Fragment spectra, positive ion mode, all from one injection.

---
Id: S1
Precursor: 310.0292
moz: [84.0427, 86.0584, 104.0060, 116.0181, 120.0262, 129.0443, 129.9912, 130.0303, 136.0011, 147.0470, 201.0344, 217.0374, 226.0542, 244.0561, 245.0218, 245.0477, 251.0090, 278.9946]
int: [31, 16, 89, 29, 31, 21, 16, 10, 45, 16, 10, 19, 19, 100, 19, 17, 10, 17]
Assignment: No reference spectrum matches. No confident formula. By mass alone: 129.0443 C8H5N2+. RT 2.4 min.

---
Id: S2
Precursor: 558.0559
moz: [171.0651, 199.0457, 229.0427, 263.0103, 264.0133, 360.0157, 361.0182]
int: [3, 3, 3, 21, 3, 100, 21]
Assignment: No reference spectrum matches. Formula candidates: C27H18ClNNaO9+ (97% of fragment height). RT 2.7 min.

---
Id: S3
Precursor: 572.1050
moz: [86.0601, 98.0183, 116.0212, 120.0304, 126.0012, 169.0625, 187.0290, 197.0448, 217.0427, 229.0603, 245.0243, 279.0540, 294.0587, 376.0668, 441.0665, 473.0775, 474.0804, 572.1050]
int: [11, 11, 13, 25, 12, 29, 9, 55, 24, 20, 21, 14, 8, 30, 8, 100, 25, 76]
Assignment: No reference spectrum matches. No confident formula. By mass alone: 86.0601 C4H8NO+. RT 2.7 min.

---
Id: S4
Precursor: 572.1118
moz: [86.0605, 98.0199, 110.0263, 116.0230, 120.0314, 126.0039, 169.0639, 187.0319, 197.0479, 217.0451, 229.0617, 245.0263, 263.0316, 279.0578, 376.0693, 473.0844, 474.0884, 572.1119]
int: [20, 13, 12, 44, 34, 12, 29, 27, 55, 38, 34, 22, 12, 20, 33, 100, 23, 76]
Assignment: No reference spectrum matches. Formula candidates: C18H27N3O16P+ (93% of fragment height). By mass alone: 86.0605 C4H8NO+. RT 2.8 min.

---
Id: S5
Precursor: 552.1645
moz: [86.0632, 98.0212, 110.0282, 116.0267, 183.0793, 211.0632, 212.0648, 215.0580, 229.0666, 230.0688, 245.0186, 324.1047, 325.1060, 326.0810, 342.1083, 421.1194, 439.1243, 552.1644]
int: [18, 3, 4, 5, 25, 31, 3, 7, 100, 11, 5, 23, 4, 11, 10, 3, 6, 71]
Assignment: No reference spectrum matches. Formula candidates: C24H30N3O10S+ (87% of fragment height). RT 2.8 min.

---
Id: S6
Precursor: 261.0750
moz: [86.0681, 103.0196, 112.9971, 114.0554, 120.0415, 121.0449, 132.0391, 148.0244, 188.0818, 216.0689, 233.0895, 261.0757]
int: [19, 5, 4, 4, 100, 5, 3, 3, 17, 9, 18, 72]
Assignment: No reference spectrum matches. Formula candidates: C9H14ClN4O3+ (45% of fragment height). RT 2.9 min.

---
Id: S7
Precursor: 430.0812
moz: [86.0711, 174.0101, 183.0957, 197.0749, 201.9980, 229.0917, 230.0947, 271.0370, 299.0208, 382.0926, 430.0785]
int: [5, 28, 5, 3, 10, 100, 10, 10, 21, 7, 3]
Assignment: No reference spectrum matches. Formula candidates: C21H15F3N3O2S+ (100% of fragment height). RT 2.9 min.

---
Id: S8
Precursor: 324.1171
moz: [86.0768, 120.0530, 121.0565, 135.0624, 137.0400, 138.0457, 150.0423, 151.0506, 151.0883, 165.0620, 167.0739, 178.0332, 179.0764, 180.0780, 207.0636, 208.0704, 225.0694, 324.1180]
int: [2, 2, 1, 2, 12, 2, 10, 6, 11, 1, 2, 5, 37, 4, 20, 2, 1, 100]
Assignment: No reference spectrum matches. Formula candidates: C15H19FN3O2S+ (83% of fragment height). RT 3.0 min.

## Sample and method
Source given for the study: Homo sapiens
Mass spectrometer: maXis
Study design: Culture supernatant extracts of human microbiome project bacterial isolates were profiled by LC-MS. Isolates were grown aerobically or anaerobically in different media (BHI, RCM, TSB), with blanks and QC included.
This injection: medium: tryptic soy broth; material: culture supernatant; setting: anaerobic; extract: SPE, 100% methanol elution; strain: Bifidobacterium sp. MSTE12; method: C18 reverse phase, positive ESI, maXis Impact HD
Data set: HMP cultures full set
Repository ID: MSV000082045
